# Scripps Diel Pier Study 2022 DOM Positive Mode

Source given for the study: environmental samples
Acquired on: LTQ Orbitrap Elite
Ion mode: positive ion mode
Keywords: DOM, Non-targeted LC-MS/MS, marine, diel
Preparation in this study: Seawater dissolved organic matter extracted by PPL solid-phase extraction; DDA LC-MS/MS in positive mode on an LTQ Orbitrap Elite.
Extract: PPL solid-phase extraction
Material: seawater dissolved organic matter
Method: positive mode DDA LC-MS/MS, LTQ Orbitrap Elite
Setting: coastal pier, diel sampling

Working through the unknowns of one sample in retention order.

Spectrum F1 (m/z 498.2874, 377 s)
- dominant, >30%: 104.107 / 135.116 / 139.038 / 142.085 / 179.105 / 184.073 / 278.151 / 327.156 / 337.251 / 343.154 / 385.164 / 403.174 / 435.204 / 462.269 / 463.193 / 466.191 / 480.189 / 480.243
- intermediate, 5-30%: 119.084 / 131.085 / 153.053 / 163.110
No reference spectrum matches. No formula scored well. Low-mass fragments fit 142.085 C7H12NO2+, 139.038 C7H7O3+, 135.116 C10H15+, 131.085 C10H11+, 119.084 C9H11+, 104.107 C5H14NO+.

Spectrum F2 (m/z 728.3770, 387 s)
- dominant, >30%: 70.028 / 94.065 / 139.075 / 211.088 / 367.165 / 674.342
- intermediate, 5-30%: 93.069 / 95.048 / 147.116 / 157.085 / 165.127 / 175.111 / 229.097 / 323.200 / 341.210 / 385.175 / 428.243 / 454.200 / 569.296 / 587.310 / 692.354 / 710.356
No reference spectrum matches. No formula scored well. Neutral losses: 2 H2O to 692.354, 3 H2O to 674.342. Low-mass fragments fit 165.127 C11H17O+, 157.085 C8H13O3+, 147.116 C11H15+, 139.075 C8H11O2+, 95.048 C6H7O+, 94.065 C6H8N+, 93.069 C7H9+, 70.028 C3H4NO+.

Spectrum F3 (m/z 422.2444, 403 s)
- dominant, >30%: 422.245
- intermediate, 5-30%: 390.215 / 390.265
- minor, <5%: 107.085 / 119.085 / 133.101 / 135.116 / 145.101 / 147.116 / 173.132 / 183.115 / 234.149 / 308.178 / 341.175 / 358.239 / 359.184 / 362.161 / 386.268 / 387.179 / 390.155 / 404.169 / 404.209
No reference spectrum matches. No formula scored well. Low-mass fragments fit 147.116 C11H15+, 145.101 C11H13+, 135.116 C10H15+, 133.101 C10H13+, 119.085 C9H11+, 107.085 C8H11+.
